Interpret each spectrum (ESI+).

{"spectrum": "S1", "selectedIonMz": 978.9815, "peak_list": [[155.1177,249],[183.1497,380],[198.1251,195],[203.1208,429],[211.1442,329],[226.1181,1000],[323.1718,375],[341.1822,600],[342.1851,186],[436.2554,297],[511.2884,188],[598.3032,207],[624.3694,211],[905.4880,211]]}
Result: By mass alone: 155.1177 C8H15N2O+. Observed at 5.1 min.

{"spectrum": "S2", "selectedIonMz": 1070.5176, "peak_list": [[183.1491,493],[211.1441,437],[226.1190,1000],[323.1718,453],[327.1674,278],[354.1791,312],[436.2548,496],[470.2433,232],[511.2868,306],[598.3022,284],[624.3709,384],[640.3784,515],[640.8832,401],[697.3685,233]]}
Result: Not annotated. Observed at 5.1 min.

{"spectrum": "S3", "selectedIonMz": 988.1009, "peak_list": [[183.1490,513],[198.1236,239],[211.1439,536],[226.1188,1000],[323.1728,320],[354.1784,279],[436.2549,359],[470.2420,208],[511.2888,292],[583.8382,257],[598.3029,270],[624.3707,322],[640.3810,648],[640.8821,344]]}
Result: Not annotated. Observed at 5.1 min.

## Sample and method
Sample origin: Homo sapiens
MS platform: maXis
Preparation in this study: Milk extracted with ethanol; C18 reversed-phase UPLC on a Bruker maXis Impact, positive mode LC-MS/MS.
Study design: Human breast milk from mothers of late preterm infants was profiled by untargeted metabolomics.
Run details: material: breast milk; extract: ethanol; clinical group: healthy; method: C18 RP-UPLC, positive mode, Bruker maXis Impact
